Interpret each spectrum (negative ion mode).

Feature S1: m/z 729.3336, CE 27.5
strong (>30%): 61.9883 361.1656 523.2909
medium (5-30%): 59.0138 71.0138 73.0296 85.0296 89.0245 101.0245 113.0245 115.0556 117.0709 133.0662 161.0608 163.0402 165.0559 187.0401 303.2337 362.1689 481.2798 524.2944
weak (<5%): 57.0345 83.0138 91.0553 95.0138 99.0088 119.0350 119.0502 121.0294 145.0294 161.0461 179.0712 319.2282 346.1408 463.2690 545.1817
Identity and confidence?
Ion formula probably C35H53O16-.

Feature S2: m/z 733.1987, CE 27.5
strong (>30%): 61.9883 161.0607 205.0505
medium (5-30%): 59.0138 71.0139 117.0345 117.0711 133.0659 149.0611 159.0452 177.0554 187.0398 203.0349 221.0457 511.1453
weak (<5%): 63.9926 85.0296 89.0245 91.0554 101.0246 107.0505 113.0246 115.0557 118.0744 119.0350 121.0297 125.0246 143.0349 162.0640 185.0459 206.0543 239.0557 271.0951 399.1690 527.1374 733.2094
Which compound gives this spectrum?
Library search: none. No confident formula. Low-mass fragments fit 133.0659 C9H9O-, 117.0711 C9H9-, 117.0345 C8H5O-, 71.0139 C3H3O2-, 59.0138 C2H3O2-.

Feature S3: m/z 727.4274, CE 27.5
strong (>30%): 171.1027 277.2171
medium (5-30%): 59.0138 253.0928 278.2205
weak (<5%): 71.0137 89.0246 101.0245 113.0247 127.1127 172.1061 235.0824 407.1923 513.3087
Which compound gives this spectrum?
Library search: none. No confident formula. Low-mass fragments fit 171.1027 C9H15O3-, 59.0138 C2H3O2-.

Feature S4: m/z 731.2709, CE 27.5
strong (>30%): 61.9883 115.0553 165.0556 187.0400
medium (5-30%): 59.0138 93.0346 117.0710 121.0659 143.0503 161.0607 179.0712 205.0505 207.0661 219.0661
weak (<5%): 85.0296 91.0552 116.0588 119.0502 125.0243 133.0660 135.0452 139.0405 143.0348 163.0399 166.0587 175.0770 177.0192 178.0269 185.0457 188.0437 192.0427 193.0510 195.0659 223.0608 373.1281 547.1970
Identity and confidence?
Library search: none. No confident formula. Low-mass fragments fit 143.0503 C10H7O-, 121.0659 C8H9O-, 117.0710 C9H9-, 115.0553 C9H7-, 93.0346 C6H5O-, 59.0138 C2H3O2-.

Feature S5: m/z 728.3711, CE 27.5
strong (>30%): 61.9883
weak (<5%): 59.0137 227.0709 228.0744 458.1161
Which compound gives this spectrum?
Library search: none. Ranked ion formulas (unconfirmed): C45H50N3O6-, score 0.18.

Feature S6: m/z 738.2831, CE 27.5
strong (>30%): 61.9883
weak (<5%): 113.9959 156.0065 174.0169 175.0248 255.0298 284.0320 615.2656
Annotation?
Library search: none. Ranked ion formulas (unconfirmed): C31H48NO19-, score 0.88.

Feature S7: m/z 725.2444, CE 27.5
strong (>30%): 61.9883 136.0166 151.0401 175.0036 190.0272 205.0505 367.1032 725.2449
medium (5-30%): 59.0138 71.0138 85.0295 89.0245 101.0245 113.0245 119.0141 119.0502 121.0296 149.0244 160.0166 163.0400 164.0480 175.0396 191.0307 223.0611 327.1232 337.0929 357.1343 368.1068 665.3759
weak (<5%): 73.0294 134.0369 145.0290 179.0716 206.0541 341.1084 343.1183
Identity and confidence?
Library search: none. No confident formula. Low-mass fragments fit 151.0401 C8H7O3-, 149.0244 C8H5O3-, 119.0502 C8H7O-, 113.0245 C5H5O3-, 101.0245 C4H5O3-, 89.0245 C3H5O3-, 85.0295 C4H5O2-, 71.0138 C3H3O2-, 59.0138 C2H3O2-.

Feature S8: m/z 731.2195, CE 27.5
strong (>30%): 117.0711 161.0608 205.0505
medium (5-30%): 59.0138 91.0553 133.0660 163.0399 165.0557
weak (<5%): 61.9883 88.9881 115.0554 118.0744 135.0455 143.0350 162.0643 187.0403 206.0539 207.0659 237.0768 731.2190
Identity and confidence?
Ion formula probably C35H39O17-.
Peak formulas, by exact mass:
59.0138: C2H3O2-
91.0553: C7H7-
117.0711: C9H9-
133.0660: C9H9O-
161.0608: C10H9O2-
163.0399: C9H7O3-
165.0557: C9H9O3-
205.0505: C11H9O4-
237.0768: C12H13O5-
731.2190: C35H39O17- precursor

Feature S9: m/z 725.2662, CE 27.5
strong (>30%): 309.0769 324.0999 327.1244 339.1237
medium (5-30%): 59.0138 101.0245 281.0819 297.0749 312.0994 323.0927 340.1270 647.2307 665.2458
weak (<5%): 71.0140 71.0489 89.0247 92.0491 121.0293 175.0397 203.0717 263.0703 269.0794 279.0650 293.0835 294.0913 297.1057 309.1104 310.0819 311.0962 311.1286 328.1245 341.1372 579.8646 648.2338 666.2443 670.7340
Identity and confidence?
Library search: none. No confident formula. Mass differences fit C2H4O2 to 665.2458. Low-mass fragments fit 101.0245 C4H5O3-, 59.0138 C2H3O2-.

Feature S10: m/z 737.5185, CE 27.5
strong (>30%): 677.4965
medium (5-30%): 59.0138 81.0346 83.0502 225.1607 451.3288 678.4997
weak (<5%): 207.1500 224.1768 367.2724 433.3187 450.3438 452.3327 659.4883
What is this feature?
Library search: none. No confident formula. Low-mass fragments fit 83.0502 C5H7O-, 81.0346 C5H5O-, 59.0138 C2H3O2-.

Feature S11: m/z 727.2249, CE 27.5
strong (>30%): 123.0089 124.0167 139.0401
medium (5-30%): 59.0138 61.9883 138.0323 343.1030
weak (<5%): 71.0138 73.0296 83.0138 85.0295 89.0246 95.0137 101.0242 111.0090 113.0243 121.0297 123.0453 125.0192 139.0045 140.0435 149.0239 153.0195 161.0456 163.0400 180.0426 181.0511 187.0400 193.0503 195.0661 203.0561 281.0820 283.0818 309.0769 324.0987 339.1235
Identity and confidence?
Ion formula probably C36H39O16-.
Peak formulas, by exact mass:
59.0138: C2H3O2-
71.0138: C3H3O2-
124.0167: C6H4O3-•
139.0401: C7H7O3-

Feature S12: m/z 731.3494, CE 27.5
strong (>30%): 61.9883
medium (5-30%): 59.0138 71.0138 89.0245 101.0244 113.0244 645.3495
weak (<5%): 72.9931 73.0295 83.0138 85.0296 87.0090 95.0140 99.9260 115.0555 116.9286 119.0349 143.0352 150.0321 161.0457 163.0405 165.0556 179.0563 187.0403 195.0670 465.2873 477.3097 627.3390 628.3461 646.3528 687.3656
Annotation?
The ion is C35H55O16-. Much of the strong signal is not assigned to this ion.

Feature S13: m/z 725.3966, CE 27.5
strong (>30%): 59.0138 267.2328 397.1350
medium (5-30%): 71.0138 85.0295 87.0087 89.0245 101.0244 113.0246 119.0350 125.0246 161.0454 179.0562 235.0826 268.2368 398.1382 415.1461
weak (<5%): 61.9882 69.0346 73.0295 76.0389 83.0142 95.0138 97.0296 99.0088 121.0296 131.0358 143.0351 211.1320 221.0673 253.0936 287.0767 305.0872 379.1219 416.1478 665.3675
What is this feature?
Ion formula probably C34H61O16-.
Peak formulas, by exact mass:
59.0138: C2H3O2-
71.0138: C3H3O2-
73.0295: C3H5O2-
85.0295: C4H5O2-
87.0087: C3H3O3-
89.0245: C3H5O3-
97.0296: C5H5O2-
99.0088: C4H3O3-
101.0244: C4H5O3-
113.0246: C5H5O3-
119.0350: C4H7O4-
125.0246: C6H5O3-
143.0351: C6H7O4-
161.0454: C6H9O5-
179.0562: C6H11O6-
235.0826: C9H15O7-
267.2328: C17H31O2-
397.1350: C15H25O12-
415.1461: C15H27O13-

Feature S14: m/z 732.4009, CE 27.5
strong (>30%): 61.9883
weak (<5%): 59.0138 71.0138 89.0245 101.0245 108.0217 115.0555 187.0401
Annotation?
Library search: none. Ranked ion formulas (unconfirmed): C32H62NO17-, score 0.52; C36H62NO12S-, score 0.10.

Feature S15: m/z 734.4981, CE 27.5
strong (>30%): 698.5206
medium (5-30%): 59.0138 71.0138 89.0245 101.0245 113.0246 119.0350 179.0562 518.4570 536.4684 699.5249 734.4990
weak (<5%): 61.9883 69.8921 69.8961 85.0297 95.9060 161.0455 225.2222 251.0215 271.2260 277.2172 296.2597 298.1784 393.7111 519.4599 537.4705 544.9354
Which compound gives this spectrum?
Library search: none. No confident formula. Low-mass fragments fit 113.0246 C5H5O3-, 101.0245 C4H5O3-, 89.0245 C3H5O3-, 71.0138 C3H3O2-, 59.0138 C2H3O2-. Possible markers: 89.0245 (lactate).

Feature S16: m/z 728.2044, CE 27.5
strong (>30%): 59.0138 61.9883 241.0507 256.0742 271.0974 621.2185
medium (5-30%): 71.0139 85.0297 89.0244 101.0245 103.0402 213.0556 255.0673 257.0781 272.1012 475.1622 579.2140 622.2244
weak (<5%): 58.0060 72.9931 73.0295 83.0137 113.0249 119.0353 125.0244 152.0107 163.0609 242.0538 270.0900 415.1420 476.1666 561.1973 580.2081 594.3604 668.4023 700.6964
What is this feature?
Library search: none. No confident formula. Low-mass fragments fit 103.0402 C4H7O3-, 101.0245 C4H5O3-, 89.0244 C3H5O3-, 85.0297 C4H5O2-, 71.0139 C3H3O2-, 59.0138 C2H3O2-.

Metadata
Source given for the study: Arundina graminifolia
MS platform: Q Exactive
Dataset: Reference metabolome of Arundina graminifolia, several tissues, redundant spectra removed
